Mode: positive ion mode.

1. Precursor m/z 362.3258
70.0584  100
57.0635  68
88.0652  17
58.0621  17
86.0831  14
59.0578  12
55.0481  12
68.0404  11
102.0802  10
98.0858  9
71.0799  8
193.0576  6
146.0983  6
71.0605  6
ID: Ion formula probably C20H44NO4+. A better scan would help confirm this. Much of the strong signal is not assigned to this ion. Elutes at 2.0 min.

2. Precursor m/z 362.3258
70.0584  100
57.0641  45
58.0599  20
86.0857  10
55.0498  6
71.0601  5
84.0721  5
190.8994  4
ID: Ion formula probably C20H44NO4+. A better scan would help confirm this. Much of the strong signal is not assigned to this ion. Elutes at 2.0 min.

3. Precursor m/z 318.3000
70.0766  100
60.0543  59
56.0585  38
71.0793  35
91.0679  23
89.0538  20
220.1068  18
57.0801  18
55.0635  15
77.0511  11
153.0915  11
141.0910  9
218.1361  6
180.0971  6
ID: The ion is C18H40NO3+. A better scan would help confirm this. Much of the strong signal is not assigned to this ion. Elutes at 2.1 min.

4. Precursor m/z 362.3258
70.0649  100 = C4H8N+
57.0704  86 = C4H9+
59.0691  19
56.0452  14
55.0551  13 = C4H7+
71.0725  12
244.0886  11
235.0775  10
60.0431  9 = C2H6NO+
115.0510  8
72.0807  8 = C4H10N+
81.0546  8
193.0839  7
208.0677  7
ID: Ion formula probably C20H44NO4+. Confidence 0.57. Elutes at 2.1 min.
Ranked candidates for C20H43NO4 [M+H]+: 0.12 CCCCCCCCCCCCN(CCOCCO)CCOCCO; 0.88 not listed

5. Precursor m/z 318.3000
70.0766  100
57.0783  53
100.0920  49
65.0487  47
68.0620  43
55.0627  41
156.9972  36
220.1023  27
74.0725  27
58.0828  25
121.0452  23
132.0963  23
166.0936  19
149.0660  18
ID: The ion is C18H40NO3+. A better scan would help confirm this. Much of the strong signal is not assigned to this ion. Elutes at 2.1 min.

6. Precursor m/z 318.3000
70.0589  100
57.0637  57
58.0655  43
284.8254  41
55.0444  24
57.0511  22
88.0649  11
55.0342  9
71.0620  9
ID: Ion formula probably C18H40NO3+. A better scan would help confirm this. Much of the strong signal is not assigned to this ion. Elutes at 2.0 min.

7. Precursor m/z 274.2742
57.0682  100 = C4H9+
70.0639  66 = C4H8N+
55.0510  28
58.0626  28
68.0456  28
56.0459  20
120.0629  16
104.0573  15
54.0311  13
74.0560  8
127.8659  5
ID: Ion C16H36NO2+, likely [M+H]+ of C16H35NO2; structure open. A better scan would help confirm this. Confidence 0.82. Elutes at 2.0 min.
Ranked candidates: 0.26 Lauryldiethanolamine, CCCCCCCCCCCCN(CCO)CCO as [M+H]+; 0.05 Ethyl myristate, CCCCCCCCCCCCCC(=O)OCC as [M+NH4]+; 0.69 not listed

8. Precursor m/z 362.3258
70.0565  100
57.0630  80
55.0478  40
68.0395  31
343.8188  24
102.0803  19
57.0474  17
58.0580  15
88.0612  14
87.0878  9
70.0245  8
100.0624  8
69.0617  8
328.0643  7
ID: Ion formula probably C20H44NO4+. A better scan would help confirm this. Much of the strong signal is not assigned to this ion. Elutes at 2.0 min.

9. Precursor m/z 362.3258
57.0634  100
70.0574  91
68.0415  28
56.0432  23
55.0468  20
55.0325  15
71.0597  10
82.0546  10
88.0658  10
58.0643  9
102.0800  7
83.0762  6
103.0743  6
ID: Ion formula probably C20H44NO4+. A better scan would help confirm this. Much of the strong signal is not assigned to this ion. Elutes at 2.0 min.

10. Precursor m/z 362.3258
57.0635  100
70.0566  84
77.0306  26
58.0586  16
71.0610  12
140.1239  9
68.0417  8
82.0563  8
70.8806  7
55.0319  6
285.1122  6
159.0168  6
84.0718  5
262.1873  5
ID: Ion formula probably C20H44NO4+. A better scan would help confirm this. Much of the strong signal is not assigned to this ion. Elutes at 2.0 min.

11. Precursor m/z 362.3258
70.0647  100 = C4H8N+
57.0694  38 = C4H9+
56.0474  16
140.1430  8 = C9H18N+
169.0847  8
98.1040  7
74.0590  7 = C3H8NO+
72.0756  7
219.0944  6
84.0841  6
86.0993  6
285.1320  5
225.2462  4
ID: Ion formula probably C20H44NO4+. Confidence 0.57. Elutes at 2.1 min.
Ranked candidates for C20H43NO4 [M+H]+: 0.13 CCCCCCCCCCCCN(CCOCCO)CCOCCO; 0.87 not listed

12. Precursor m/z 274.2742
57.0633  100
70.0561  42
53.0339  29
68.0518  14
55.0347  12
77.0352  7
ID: The ion is C16H36NO2+. A better scan would help confirm this. Much of the strong signal is not assigned to this ion. Elutes at 2.0 min.

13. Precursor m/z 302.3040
70.0642  100 = C4H8N+
57.0687  32 = C4H9+
55.0380  17
130.0584  5
62.0591  4 = C2H8NO+
ID: Ion C18H40NO2+, likely [M+H]+ of C18H39NO2; structure open. Class: Fatty Acyls. Confidence 0.89. Elutes at 2.3 min.
Ranked candidates: 0.29 2,2'-(Tetradecylimino)diethanol, CCCCCCCCCCCCCCN(CCO)CCO as [M+H]+; 0.06 ethyl hexadecanoate, CCCCCCCCCCCCCCCC(=O)OCC as [M+NH4]+; 0.03 Hexyl laurate, CCCCCCCCCCCC(=O)OCCCCCC as [M+NH4]+; 0.62 not listed

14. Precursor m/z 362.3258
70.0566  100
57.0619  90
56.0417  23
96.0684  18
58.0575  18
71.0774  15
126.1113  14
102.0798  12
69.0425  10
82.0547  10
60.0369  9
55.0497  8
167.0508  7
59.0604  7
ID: Ion formula probably C20H44NO4+. A better scan would help confirm this. Much of the strong signal is not assigned to this ion. Elutes at 2.0 min.

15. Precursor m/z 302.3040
57.0692  100 = C4H9+
70.0643  76 = C4H8N+
56.0477  21 = C3H6N+
130.0607  18
55.0506  15
68.0473  14
60.0431  9 = C2H6NO+
ID: Ion C18H40NO2+, likely [M+H]+ of C18H39NO2; structure open. Class: Organonitrogen compounds. Confidence 0.70. Elutes at 2.3 min.
Ranked candidates for C18H39NO2 [M+H]+: 0.37 2,2'-(Tetradecylimino)diethanol, CCCCCCCCCCCCCCN(CCO)CCO; 0.63 not listed

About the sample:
Organism: Antarctic bacteria
Mass spectrometer: Agilent QTOF
Preparation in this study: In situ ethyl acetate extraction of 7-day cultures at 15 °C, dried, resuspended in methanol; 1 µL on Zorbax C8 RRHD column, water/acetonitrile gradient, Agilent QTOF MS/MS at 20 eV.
Medium: IMA
Dataset: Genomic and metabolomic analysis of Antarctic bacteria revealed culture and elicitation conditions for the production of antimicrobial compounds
